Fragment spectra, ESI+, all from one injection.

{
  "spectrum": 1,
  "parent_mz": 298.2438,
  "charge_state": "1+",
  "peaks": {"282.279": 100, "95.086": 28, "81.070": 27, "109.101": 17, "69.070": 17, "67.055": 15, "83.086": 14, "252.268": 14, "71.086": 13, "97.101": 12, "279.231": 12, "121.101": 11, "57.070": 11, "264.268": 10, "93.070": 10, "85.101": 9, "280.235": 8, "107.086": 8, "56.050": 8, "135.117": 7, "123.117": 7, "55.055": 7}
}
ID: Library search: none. Formula: undetermined. Fragments with one fitting formula: 97.101 C7H13+, 95.086 C7H11+, 93.070 C7H9+, 85.101 C6H13+, 83.086 C6H11+, 81.070 C6H9+, 71.086 C5H11+, 69.070 C5H9+, 67.055 C5H7+, 57.070 C4H9+, 56.050 C3H6N+, 55.055 C4H7+. Observed at 5.0 min.

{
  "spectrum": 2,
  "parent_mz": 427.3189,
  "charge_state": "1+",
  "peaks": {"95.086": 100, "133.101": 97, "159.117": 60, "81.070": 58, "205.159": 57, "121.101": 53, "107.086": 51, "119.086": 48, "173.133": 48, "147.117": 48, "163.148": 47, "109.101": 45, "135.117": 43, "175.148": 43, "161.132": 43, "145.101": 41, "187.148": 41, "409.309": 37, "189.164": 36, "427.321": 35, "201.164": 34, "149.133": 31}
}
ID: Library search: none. Ranked ion formulas (unconfirmed): C23H43N2O5+, score 0.09. Losses from the precursor: H2O to 409.309. Fragments with one fitting formula: 173.133 C13H17+, 163.148 C12H19+, 161.132 C12H17+, 159.117 C12H15+, 149.133 C11H17+, 147.117 C11H15+, 145.101 C11H13+, 135.117 C10H15+, 133.101 C10H13+, 121.101 C9H13+, 119.086 C9H11+, 109.101 C8H13+, 107.086 C8H11+, 95.086 C7H11+, 81.070 C6H9+. Observed at 5.0 min.

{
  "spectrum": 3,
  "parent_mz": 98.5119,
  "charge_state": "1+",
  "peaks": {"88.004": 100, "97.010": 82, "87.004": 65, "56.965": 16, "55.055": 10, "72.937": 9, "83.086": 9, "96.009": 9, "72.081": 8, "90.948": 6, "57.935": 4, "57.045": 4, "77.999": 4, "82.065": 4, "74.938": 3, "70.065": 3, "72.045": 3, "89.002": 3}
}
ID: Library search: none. Formula: undetermined. Observed at 5.0 min.

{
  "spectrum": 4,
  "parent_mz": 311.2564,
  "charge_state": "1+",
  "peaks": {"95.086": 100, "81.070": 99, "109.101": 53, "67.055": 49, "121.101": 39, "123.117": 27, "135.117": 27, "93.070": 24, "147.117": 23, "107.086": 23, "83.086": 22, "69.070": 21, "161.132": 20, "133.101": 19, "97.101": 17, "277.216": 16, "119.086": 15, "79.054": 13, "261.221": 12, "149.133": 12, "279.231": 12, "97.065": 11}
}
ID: Composition C19H35O3+; not identified further. This scan alone may not settle the call. Estimated probability 0.97. Observed at 5.0 min.
Annotated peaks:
67.055 = C5H7+
69.070 = C5H9+
79.054 = C6H7+
81.070 = C6H9+
83.086 = C6H11+
93.070 = C7H9+
95.086 = C7H11+
97.065 = C6H9O+
97.101 = C7H13+
107.086 = C8H11+
109.101 = C8H13+
119.086 = C9H11+
121.101 = C9H13+
123.117 = C9H15+
133.101 = C10H13+
135.117 = C10H15+
147.117 = C11H15+
149.133 = C11H17+
161.132 = C12H17+
261.221 = C18H29O+
277.216 = C18H29O2+
279.231 = C18H31O2+

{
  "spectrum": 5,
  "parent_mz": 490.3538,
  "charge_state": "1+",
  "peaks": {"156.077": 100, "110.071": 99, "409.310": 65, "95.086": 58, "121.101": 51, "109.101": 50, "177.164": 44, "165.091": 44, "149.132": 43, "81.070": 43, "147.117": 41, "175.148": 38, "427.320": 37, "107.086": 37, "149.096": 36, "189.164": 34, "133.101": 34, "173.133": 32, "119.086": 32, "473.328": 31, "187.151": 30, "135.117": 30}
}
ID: Likely formula C29H44O5 ([M+NH4]+, ion C29H48NO5+). Estimated probability 0.96. Observed at 5.1 min.
Annotated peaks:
81.070 = C6H9+
95.086 = C7H11+
107.086 = C8H11+
109.101 = C8H13+
119.086 = C9H11+
121.101 = C9H13+
133.101 = C10H13+
135.117 = C10H15+
147.117 = C11H15+
149.096 = C10H13O+
149.132 = C11H17+
165.091 = C10H13O2+
173.133 = C13H17+
175.148 = C13H19+
177.164 = C13H21+
189.164 = C14H21+
409.310 = C28H41O2+
427.320 = C28H43O3+
473.328 = C29H45O5+

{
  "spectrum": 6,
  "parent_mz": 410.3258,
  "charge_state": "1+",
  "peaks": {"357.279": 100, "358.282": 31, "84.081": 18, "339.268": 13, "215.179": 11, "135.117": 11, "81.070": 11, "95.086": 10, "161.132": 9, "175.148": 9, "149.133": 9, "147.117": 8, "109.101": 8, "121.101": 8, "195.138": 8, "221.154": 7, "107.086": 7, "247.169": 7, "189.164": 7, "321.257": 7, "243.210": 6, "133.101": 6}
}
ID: Likely Deoxycholic acid, CC(CCC(=O)O)C1CCC2C3CCC4CC(O)CCC4(C)C3CC(O)C12C or a close isomer (C24H40O4, [M+NH4]+). Estimated probability 0.85. Observed at 5.0 min.
Ranked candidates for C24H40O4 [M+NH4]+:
Deoxycholic acid, CC(CCC(=O)O)C1CCC2C3CCC4CC(O)CCC4(C)C3CC(O)C12C, p=0.41
Hyodeoxycholic acid, CC(CCC(=O)O)C1CCC2C3CC(O)C4CC(O)CCC4(C)C3CCC12C, p=0.08
ChenoDeoxyCholic acid, CC(CCC(=O)O)C1CCC2C3C(O)CC4CC(O)CCC4(C)C3CCC12C, p=0.08
CC(CCC(=O)O)C1CCC2C3CCC4CC(O)CCC4(C)C3C(O)CC12C, p=0.04
11beta,12beta-Dihydroxy-5beta-cholan-24-oic Acid, CC(CCC(=O)O)C1CCC2C3CCC4CCCCC4(C)C3C(O)C(O)C12C, p=0.04
something else, p=0.35
Annotated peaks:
81.070 = C6H9+
95.086 = C7H11+
107.086 = C8H11+
109.101 = C8H13+
121.101 = C9H13+
133.101 = C10H13+
135.117 = C10H15+
147.117 = C11H15+
149.133 = C11H17+
161.132 = C12H17+
175.148 = C13H19+
189.164 = C14H21+
195.138 = C12H19O2+
215.179 = C16H23+
221.154 = C14H21O2+
321.257 = C24H33+
339.268 = C24H35O+
357.279 = C24H37O2+

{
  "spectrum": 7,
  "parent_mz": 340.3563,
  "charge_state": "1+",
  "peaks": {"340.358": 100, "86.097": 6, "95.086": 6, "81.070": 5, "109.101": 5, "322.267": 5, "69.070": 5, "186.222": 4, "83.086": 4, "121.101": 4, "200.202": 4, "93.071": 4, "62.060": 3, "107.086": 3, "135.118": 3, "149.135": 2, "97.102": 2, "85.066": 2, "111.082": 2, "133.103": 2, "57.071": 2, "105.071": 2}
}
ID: Best ion formula, uncertain: C22H46NO+. Estimated probability 0.70. Observed at 5.0 min.
Annotated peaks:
57.071 = C4H9+
62.060 = C2H8NO+
69.070 = C5H9+
81.070 = C6H9+
83.086 = C6H11+
85.066 = C5H9O+
86.097 = C5H12N+
93.071 = C7H9+
95.086 = C7H11+
97.102 = C7H13+
107.086 = C8H11+
109.101 = C8H13+
111.082 = C7H11O+
121.101 = C9H13+
186.222 = C12H28N+
200.202 = C12H26NO+
340.358 = precursor

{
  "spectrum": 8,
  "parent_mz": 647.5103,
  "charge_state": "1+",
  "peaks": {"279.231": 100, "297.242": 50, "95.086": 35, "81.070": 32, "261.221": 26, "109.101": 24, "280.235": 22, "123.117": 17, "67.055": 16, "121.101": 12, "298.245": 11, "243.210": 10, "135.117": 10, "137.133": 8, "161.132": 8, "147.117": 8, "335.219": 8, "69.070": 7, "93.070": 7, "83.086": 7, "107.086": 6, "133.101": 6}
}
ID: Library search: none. Formula: undetermined. Fragments with one fitting formula: 161.132 C12H17+, 147.117 C11H15+, 137.133 C10H17+, 135.117 C10H15+, 133.101 C10H13+, 123.117 C9H15+, 121.101 C9H13+, 109.101 C8H13+, 107.086 C8H11+, 95.086 C7H11+, 93.070 C7H9+, 83.086 C6H11+, 81.070 C6H9+, 69.070 C5H9+, 67.055 C5H7+. Observed at 5.0 min.

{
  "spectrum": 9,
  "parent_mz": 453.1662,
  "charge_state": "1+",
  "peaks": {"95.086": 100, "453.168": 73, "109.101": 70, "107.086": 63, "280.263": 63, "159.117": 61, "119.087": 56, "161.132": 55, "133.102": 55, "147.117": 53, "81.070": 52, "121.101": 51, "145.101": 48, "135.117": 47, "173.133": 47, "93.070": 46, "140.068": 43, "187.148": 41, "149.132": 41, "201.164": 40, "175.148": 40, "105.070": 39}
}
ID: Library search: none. Formula: undetermined. Fragments with one fitting formula: 173.133 C13H17+, 161.132 C12H17+, 159.117 C12H15+, 149.132 C11H17+, 147.117 C11H15+, 145.101 C11H13+, 135.117 C10H15+, 133.102 C10H13+, 121.101 C9H13+, 109.101 C8H13+, 107.086 C8H11+, 105.070 C8H9+, 95.086 C7H11+, 93.070 C7H9+, 81.070 C6H9+. Observed at 4.9 min.

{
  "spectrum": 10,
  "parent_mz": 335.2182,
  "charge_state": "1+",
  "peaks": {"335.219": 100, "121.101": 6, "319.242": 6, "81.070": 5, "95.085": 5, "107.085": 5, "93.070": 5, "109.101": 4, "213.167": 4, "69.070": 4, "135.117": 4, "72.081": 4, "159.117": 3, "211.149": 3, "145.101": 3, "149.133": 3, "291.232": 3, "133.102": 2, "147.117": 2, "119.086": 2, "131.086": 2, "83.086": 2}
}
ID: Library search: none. Formula: undetermined. Fragments with one fitting formula: 159.117 C12H15+, 149.133 C11H17+, 147.117 C11H15+, 145.101 C11H13+, 135.117 C10H15+, 133.102 C10H13+, 131.086 C10H11+, 121.101 C9H13+, 119.086 C9H11+, 109.101 C8H13+, 107.085 C8H11+, 95.085 C7H11+, 93.070 C7H9+, 83.086 C6H11+, 81.070 C6H9+, 72.081 C4H10N+, 69.070 C5H9+. Observed at 5.0 min.

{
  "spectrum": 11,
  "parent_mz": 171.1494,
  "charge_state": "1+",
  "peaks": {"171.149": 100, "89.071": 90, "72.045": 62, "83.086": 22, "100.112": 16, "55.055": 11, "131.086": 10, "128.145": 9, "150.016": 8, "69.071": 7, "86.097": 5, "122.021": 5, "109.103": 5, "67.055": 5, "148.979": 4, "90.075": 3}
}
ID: [M+H]+ of C9H18N2O; best candidate, uncertain: 3-Cyclohexyl-1,1-dimethylurea, CN(C)C(=O)NC1CCCCC1. Estimated probability 0.63. Observed at 5.1 min.
Ranked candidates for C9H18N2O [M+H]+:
3-Cyclohexyl-1,1-dimethylurea, CN(C)C(=O)NC1CCCCC1, p=0.63
something else, p=0.37
Annotated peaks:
55.055 = C4H7+
67.055 = C5H7+
69.071 = C5H9+
72.045 = C3H6NO+
83.086 = C6H11+
86.097 = C5H12N+
89.071 = C3H9N2O+
100.112 = C6H14N+
109.103 = C8H13+
171.149 = precursor

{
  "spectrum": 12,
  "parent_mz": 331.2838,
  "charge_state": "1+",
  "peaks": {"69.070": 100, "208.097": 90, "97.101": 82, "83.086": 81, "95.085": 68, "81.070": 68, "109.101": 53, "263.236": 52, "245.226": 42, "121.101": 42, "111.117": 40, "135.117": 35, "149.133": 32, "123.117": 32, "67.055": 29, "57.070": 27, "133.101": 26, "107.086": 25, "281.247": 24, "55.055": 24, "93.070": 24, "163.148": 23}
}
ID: Tentatively methyl 10,18-dihydroxyoctadecanoate, COC(=O)CCCCCCCCC(O)CCCCCCCCO or a related isomer (C19H38O4, [M+H]+). Class: Fatty Acyls. Estimated probability 0.51. Observed at 5.1 min.
Ranked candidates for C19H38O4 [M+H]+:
methyl 9,18-dihydroxyoctadecanoate, COC(=O)CCCCCCCC(O)CCCCCCCCCO, p=0.18
methyl 10,18-dihydroxyoctadecanoate, COC(=O)CCCCCCCCC(O)CCCCCCCCO, p=0.16
methyl 9,10-dihydroxyoctadecanoate, CCCCCCCCC(O)C(O)CCCCCCCC(=O)OC, p=0.04
something else, p=0.62
Annotated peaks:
55.055 = C4H7+
57.070 = C4H9+
67.055 = C5H7+
69.070 = C5H9+
81.070 = C6H9+
83.086 = C6H11+
93.070 = C7H9+
95.085 = C7H11+
97.101 = C7H13+
107.086 = C8H11+
109.101 = C8H13+
111.117 = C8H15+
121.101 = C9H13+
123.117 = C9H15+
133.101 = C10H13+
135.117 = C10H15+
149.133 = C11H17+
163.148 = C12H19+
245.226 = C18H29+
263.236 = C18H31O+
281.247 = C18H33O2+

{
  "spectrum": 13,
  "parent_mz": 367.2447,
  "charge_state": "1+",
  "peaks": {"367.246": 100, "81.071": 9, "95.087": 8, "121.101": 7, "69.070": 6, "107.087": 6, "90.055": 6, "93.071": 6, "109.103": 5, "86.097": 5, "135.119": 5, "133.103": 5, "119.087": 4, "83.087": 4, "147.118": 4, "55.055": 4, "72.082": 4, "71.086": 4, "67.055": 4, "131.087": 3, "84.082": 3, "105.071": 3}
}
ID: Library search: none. Formula: undetermined. Fragments with one fitting formula: 121.101 C9H13+, 119.087 C9H11+, 109.103 C8H13+, 107.087 C8H11+, 105.071 C8H9+, 95.087 C7H11+, 93.071 C7H9+, 90.055 C3H8NO2+, 86.097 C5H12N+, 84.082 C5H10N+, 83.087 C6H11+, 81.071 C6H9+, 72.082 C4H10N+, 71.086 C5H11+, 69.070 C5H9+, 67.055 C5H7+, 55.055 C4H7+. Observed at 5.0 min.

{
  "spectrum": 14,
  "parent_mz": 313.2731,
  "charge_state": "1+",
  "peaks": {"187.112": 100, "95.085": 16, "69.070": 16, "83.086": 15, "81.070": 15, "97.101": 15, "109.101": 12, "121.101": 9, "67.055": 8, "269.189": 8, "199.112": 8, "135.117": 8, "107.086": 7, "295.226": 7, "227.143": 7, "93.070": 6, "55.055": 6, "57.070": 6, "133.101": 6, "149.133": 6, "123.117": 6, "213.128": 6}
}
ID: Composition C19H37O3+; not identified further. Possibly formed in the source. Some main peaks are unassigned, so the spectrum may be mixed. Observed at 5.1 min.

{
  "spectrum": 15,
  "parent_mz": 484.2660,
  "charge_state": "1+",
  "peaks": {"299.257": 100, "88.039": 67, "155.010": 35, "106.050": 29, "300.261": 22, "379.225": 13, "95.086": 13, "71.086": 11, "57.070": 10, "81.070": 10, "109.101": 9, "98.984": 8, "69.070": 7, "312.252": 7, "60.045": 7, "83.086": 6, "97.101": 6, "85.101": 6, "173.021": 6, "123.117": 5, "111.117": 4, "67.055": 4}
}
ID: A weak lead: LPS 15:0, C21H42NO9P, [M+H]+. Estimated probability 0.59. Observed at 5.1 min.
Annotated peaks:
57.070 = C4H9+
60.045 = C2H6NO+
69.070 = C5H9+
71.086 = C5H11+
81.070 = C6H9+
83.086 = C6H11+
85.101 = C6H13+
88.039 = C3H6NO2+
95.086 = C7H11+
97.101 = C7H13+
98.984 = H4O4P+
106.050 = C3H8NO3+
109.101 = C8H13+
111.117 = C8H15+
123.117 = C9H15+
155.010 = C3H8O5P+
173.021 = C3H10O6P+
299.257 = C18H35O3+
312.252 = C18H34NO3+
379.225 = C18H36O6P+

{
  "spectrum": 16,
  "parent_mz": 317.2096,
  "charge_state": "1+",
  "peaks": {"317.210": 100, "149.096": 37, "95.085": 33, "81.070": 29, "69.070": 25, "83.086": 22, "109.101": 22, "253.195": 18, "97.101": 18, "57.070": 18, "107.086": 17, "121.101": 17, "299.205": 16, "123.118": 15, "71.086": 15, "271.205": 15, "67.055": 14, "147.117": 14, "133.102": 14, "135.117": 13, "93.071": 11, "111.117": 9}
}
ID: Best ion formula, uncertain: C20H29O3+. Estimated probability 0.56. Observed at 5.1 min.
Annotated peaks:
57.070 = C4H9+
67.055 = C5H7+
69.070 = C5H9+
71.086 = C5H11+
81.070 = C6H9+
83.086 = C6H11+
93.071 = C7H9+
95.085 = C7H11+
97.101 = C7H13+
107.086 = C8H11+
109.101 = C8H13+
111.117 = C8H15+
121.101 = C9H13+
133.102 = C10H13+
135.117 = C10H15+
147.117 = C11H15+
149.096 = C10H13O+
253.195 = C19H25+
271.205 = C19H27O+
317.210 = precursor

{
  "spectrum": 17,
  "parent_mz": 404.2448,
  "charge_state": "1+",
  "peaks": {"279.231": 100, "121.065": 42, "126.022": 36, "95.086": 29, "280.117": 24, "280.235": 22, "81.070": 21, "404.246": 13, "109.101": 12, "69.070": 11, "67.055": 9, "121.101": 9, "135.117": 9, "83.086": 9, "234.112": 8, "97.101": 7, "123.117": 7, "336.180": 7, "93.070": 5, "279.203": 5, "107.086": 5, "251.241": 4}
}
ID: A weak lead: FA 18:2;O amide of taurine, C20H37NO5S, [M+H]+. Estimated probability 0.66. Observed at 5.1 min.
Annotated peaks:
67.055 = C5H7+
69.070 = C5H9+
81.070 = C6H9+
83.086 = C6H11+
93.070 = C7H9+
95.086 = C7H11+
97.101 = C7H13+
107.086 = C8H11+
109.101 = C8H13+
121.065 = C8H9O+
121.101 = C9H13+
123.117 = C9H15+
126.022 = C2H8NO3S+
135.117 = C10H15+
279.231 = C18H31O2+
404.246 = precursor

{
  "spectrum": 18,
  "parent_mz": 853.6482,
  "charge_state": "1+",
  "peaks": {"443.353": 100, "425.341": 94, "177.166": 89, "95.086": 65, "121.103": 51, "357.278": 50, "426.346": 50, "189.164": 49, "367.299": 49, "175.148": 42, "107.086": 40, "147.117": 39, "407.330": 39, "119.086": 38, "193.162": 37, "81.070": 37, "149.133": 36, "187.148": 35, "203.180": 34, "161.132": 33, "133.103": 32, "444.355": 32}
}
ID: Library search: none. Formula: undetermined. Fragments with one fitting formula: 161.132 C12H17+, 149.133 C11H17+, 147.117 C11H15+, 119.086 C9H11+, 107.086 C8H11+, 95.086 C7H11+, 81.070 C6H9+. Observed at 5.1 min.

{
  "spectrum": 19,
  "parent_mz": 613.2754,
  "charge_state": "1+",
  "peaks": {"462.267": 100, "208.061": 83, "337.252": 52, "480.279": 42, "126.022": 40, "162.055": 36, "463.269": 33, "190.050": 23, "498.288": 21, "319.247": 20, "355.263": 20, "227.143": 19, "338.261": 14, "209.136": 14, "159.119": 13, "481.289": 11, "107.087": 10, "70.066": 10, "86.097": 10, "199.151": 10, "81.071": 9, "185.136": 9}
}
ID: Tentatively 3-Sulfocholyltaurine, CC(CCC(=O)NCCS(=O)(=O)O)C1CCC2C3C(O)CC4CC(OS(=O)(=O)O)CCC4(C)C3CC(O)C12C or a related isomer (C26H45NO10S2, [M+NH4]+). Class: Steroids and steroid derivatives. Estimated probability 0.52. Observed at 4.9 min.
Ranked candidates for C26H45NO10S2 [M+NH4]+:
3-Sulfocholyltaurine, CC(CCC(=O)NCCS(=O)(=O)O)C1CCC2C3C(O)CC4CC(OS(=O)(=O)O)CCC4(C)C3CC(O)C12C, p=0.10
CC(CCC(=O)NCCS(=O)(=O)O)C1CCC2C3C(OS(=O)(=O)O)CC4CC(O)CCC4(C)C3CC(O)C12C, p=0.07
CC(CCC(=O)NCCS(=O)(=O)O)C1CCC2C3C(O)CC4CC(O)CCC4(C)C3CC(OS(=O)(=O)O)C12C (in silico), p=0.03
something else, p=0.80
Annotated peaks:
70.066 = C4H8N+
81.071 = C6H9+
86.097 = C5H12N+
107.087 = C8H11+
126.022 = C2H8NO3S+
159.119 = C9H19S+
162.055 = C9H8NO2+
185.136 = C11H21S+
190.050 = C10H8NO3+
199.151 = C12H23S+
208.061 = C10H10NO4+
209.136 = C13H21S+
227.143 = C16H19O+
355.263 = C24H35O2+

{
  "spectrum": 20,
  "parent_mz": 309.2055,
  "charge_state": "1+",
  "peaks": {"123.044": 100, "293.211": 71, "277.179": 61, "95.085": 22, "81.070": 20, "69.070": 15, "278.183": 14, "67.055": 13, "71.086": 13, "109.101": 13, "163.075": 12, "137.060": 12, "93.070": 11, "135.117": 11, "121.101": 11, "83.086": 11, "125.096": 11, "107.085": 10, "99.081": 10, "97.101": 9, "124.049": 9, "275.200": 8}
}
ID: Best ion formula, uncertain: C18H29O4+. Estimated probability 0.51. Observed at 5.1 min.
Annotated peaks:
67.055 = C5H7+
69.070 = C5H9+
71.086 = C5H11+
81.070 = C6H9+
83.086 = C6H11+
93.070 = C7H9+
95.085 = C7H11+
97.101 = C7H13+
99.081 = C6H11O+
107.085 = C8H11+
109.101 = C8H13+
121.101 = C9H13+
123.044 = C7H7O2+
125.096 = C8H13O+
135.117 = C10H15+
137.060 = C8H9O2+
163.075 = C10H11O2+
277.179 = C17H25O3+

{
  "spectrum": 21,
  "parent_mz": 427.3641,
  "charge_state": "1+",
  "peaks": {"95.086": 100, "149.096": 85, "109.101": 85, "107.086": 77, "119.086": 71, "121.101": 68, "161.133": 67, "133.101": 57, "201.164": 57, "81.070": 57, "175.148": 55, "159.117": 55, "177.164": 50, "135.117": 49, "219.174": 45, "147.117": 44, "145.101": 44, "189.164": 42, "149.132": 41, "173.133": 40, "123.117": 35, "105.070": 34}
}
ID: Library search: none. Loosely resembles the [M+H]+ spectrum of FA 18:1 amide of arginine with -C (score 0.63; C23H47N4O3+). Ranked ion formulas (unconfirmed): C23H47N4O3+, score 0.78. If right, neutral C23H46N4O3, [M+H]+. If C23H47N4O3+: fragment formulas: 219.174 C15H23O+, 201.164 C15H21+, 189.164 C14H21+, 177.164 C13H21+, 175.148 C13H19+, 173.133 C13H17+, 161.133 C12H17+, 159.117 C12H15+, 149.132 C11H17+, 149.096 C10H13O+, 147.117 C11H15+, 145.101 C11H13+, 135.117 C10H15+, 133.101 C10H13+, 123.117 C9H15+, 121.101 C9H13+, 119.086 C9H11+, 109.101 C8H13+, 107.086 C8H11+, 105.070 C8H9+, 95.086 C7H11+, 81.070 C6H9+. Observed at 5.1 min.

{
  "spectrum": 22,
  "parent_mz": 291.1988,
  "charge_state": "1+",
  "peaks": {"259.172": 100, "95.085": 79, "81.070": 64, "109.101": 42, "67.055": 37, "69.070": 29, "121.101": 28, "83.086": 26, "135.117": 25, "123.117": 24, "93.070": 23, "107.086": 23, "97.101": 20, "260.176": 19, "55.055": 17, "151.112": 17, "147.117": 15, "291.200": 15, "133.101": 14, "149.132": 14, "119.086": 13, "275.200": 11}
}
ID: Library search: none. Ranked ion formulas (unconfirmed): C15H31O3S+, score 0.53. If right, neutral C15H30O3S, [M+H]+. If C15H31O3S+: main product ions: 259.172 C14H27O2S+, 151.112 C10H15O+, 149.132 C11H17+, 147.117 C11H15+, 135.117 C10H15+, 133.101 C10H13+, 123.117 C9H15+, 121.101 C9H13+, 119.086 C9H11+, 109.101 C8H13+, 107.086 C8H11+, 97.101 C7H13+, 95.085 C7H11+, 93.070 C7H9+, 83.086 C6H11+, 81.070 C6H9+, 69.070 C5H9+, 67.055 C5H7+, 55.055 C4H7+. Losses from the precursor: CH4O to 259.172. Observed at 4.9 min.

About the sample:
Species: Mus musculus
Instrument: Q-Exactive
Preparation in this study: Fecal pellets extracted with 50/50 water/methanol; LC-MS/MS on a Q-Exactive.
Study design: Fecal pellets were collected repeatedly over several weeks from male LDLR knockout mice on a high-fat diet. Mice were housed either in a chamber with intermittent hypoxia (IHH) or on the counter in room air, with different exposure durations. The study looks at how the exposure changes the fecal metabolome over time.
Extract: 50/50 water/methanol
Genotype: LDLR knockout
Latitude and longitude as deposited: 32.84 N, 117.26 W
Cage: 4
Treatment: room air control
Material: feces
Dose: 8 weeks
Setting: On counter
Time: collection 1
Medium: high-fat diet
Data set: Mouse Fecal Metabolites
Accession: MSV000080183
